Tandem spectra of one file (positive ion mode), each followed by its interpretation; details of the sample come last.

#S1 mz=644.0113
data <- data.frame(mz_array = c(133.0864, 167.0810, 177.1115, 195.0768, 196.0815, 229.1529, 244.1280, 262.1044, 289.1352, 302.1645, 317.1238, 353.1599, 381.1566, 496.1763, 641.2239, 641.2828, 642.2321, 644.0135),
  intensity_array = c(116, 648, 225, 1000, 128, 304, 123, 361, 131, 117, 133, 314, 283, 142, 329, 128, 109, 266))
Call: By mass alone: 133.0864 C6H13O3+. It comes off at 382 s.

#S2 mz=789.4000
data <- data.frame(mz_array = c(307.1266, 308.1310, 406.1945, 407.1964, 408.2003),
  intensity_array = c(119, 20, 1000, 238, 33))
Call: Best ion formula, uncertain: C36H58N6NaO12+. It comes off at 387 s.

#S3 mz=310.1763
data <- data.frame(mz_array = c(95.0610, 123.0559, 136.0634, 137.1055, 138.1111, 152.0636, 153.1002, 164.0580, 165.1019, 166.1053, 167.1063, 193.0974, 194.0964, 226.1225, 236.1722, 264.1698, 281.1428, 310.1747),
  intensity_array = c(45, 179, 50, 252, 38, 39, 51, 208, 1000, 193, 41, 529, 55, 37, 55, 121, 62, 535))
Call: C15H24N3O4+; most likely C15H23N3O4 as [M+H]+. No structure assigned. Class: Carboxylic acids and derivatives. It comes off at 388 s.
Annotated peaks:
310.1747 C15H24N3O4+ precursor
264.1698 C14H22N3O2+
194.0964 C14H12N+
193.0974 C10H13N2O2+
165.1019 C9H13N2O+
164.0580 C8H8N2O2+•
123.0559 C6H7N2O+
95.0610 C5H7N2+

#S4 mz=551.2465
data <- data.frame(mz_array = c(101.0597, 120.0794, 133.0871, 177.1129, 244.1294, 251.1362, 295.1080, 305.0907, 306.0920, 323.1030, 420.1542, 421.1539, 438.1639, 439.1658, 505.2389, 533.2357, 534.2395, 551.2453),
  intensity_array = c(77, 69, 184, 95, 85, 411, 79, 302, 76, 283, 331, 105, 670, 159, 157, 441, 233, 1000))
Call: Neutral losses: H2O to 533.2357. Tentative formulas, best first: C27H36N4NaO7+, score 0.21. It comes off at 389 s.

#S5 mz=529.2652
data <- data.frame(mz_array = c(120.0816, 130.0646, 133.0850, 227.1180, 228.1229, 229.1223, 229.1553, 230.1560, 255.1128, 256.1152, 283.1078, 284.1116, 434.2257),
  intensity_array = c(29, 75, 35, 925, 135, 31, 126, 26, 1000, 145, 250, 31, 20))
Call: Best ion formula, uncertain: C27H37N4O7+. Another ion of the same compound would help confirm this. It comes off at 391 s.
Annotated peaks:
283.1078 C16H15N2O3+
255.1128 C15H15N2O2+
229.1553 C11H21N2O3+
227.1180 C14H15N2O+
130.0646 C9H8N+

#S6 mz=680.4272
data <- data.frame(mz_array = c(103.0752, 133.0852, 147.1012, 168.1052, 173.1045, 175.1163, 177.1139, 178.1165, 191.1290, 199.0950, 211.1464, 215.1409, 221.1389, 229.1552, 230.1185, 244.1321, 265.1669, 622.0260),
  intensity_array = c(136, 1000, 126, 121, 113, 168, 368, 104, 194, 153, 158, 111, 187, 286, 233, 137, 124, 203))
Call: Best ion formula, uncertain: C30H66NO13S+. It comes off at 394 s.
Annotated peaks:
265.1669 C15H23NO3+•
244.1321 C15H18NO2+
230.1185 C14H16NO2+
221.1389 C10H21O5+
191.1290 C9H19O4+
177.1139 C11H15NO+•
175.1163 C9H19OS+
147.1012 C7H15O3+
133.0852 C6H13O3+
103.0752 C5H11O2+

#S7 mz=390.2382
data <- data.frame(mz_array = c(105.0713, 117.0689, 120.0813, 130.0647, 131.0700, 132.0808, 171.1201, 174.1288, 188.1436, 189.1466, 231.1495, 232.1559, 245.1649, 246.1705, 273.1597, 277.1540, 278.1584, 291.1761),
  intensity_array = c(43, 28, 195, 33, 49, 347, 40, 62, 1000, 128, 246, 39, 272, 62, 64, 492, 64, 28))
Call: Best ion formula, uncertain: C21H32N3O4+. It comes off at 397 s.
Annotated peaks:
277.1540 C15H21N2O3+
273.1597 C16H21N2O2+
245.1649 C15H21N2O+
231.1495 C14H19N2O+
188.1436 C13H18N+
174.1288 C12H16N+
132.0808 C9H10N+
131.0700 C6H11O3+
120.0813 C8H10N+

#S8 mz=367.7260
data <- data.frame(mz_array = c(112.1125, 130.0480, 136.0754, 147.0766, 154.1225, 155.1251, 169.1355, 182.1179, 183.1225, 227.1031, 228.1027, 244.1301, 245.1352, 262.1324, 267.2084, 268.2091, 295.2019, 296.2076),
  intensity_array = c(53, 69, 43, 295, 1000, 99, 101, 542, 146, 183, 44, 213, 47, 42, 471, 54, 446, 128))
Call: By mass alone: 147.0766 C5H11N2O3+, 112.1125 C7H14N+. It comes off at 397 s.

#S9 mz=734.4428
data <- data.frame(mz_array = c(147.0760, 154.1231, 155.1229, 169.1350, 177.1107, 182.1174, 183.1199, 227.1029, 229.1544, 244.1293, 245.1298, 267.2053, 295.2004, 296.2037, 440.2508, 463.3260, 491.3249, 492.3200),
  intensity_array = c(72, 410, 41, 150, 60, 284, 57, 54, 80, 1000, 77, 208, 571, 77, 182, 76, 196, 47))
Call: C36H60N7O9+; most likely C36H59N7O9 as [M+H]+. No structure assigned. It comes off at 398 s.
Annotated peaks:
440.2508 C20H34N5O6+
229.1544 C11H21N2O3+
182.1174 C10H16NO2+
154.1231 C9H16NO+
147.0760 C5H11N2O3+

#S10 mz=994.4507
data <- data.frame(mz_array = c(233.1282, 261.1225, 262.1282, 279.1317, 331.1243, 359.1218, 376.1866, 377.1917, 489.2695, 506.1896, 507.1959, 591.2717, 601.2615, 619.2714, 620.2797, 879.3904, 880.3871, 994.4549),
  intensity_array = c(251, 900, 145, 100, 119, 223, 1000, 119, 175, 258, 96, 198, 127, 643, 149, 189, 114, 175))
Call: Best ion formula, uncertain: C47H64N9O15+. It comes off at 405 s.
Annotated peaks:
994.4549 C47H64N9O15+ precursor
233.1282 C13H17N2O2+

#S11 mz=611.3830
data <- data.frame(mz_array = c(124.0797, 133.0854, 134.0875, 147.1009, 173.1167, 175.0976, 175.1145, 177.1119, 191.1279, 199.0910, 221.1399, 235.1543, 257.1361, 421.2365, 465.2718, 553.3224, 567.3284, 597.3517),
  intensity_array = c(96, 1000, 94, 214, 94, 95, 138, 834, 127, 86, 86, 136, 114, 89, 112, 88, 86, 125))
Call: [M+H]+ of C30H58O10S; a weak lead is CCCCCCCCC=CCCCCCCCCOCCOCCOCCOCCOCCOC(=O)CS(=O)(=O)O or something close to it. This scan alone may not settle the call. It comes off at 407 s.
Annotated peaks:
465.2718 C22H41O10+
257.1361 C17H21S+
235.1543 C11H23O5+
221.1399 C10H21O5+
191.1279 C9H19O4+
177.1119 C8H17O4+
175.1145 C9H19OS+
175.0976 C8H15O4+
173.1167 C9H17O3+
147.1009 C7H15O3+
133.0854 C6H13O3+
Candidates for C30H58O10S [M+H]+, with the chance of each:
CCCCCCCCC=CCCCCCCCCOCCOCCOCCOCCOCCOC(=O)CS(=O)(=O)O (0.66)
not listed (0.34)

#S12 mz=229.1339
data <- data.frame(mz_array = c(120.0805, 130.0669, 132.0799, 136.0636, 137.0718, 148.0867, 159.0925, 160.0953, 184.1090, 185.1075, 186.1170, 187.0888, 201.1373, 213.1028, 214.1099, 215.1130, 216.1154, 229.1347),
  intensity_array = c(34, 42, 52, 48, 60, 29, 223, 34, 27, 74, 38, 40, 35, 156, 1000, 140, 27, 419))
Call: [M+H]+ of C14H16N2O, probably Aureusimine B, CC(C)c1ncc(Cc2ccccc2)[nH]c1=O. It comes off at 408 s.
Annotated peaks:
229.1347 C14H17N2O+ precursor
214.1099 C13H14N2O+•
213.1028 C13H13N2O+
185.1075 C12H13N2+
159.0925 C10H11N2+
137.0718 C7H9N2O+ from *c1cnc(C(C)C)c(=O)[nH]1
132.0799 C9H10N+
Candidates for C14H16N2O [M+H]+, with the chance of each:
Aureusimine B, CC(C)c1ncc(Cc2ccccc2)[nH]c1=O (0.71)
not listed (0.29)

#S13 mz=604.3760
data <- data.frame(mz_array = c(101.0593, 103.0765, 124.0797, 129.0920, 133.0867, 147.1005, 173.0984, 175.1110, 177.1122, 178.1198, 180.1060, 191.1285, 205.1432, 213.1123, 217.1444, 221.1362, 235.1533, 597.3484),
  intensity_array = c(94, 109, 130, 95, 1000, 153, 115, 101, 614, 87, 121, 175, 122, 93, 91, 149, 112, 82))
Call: By mass alone: 133.0867 C6H13O3+, 129.0920 C7H13O2+, 103.0765 C5H11O2+. It comes off at 408 s.

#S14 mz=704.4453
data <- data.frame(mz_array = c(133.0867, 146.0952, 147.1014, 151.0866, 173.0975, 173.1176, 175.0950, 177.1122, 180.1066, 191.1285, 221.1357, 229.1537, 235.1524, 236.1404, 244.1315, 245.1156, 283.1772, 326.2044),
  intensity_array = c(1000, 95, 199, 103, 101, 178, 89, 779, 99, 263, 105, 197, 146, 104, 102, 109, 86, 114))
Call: By mass alone: 133.0867 C6H13O3+. It comes off at 410 s.

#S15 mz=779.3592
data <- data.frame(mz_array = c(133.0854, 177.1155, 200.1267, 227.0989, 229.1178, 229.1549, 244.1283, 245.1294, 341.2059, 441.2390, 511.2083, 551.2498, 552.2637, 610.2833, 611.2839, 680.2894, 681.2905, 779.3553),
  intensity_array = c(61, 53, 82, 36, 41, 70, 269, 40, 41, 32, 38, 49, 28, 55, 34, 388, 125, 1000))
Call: Best ion formula, uncertain: C37H52N6NaO11+. Another ion of the same compound would help confirm this. It comes off at 411 s.
Annotated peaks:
779.3553 C37H52N6NaO11+ precursor
610.2833 C29H41N5NaO8+
229.1549 C11H21N2O3+
227.0989 C5H15N4O6+
200.1267 C8H19NNaO3+
177.1155 C11H15NO+•

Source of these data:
Source: Staphylococcus aureus
Acquired on: maXis
This injection: setting: anaerobic; material: culture XAD16 extract; method: C18 reversed phase, maXis Q-TOF, ESI positive; treatment: monoculture; medium: BHI with XAD16; strain: JE2; extract: methanol-water (4:1)
Data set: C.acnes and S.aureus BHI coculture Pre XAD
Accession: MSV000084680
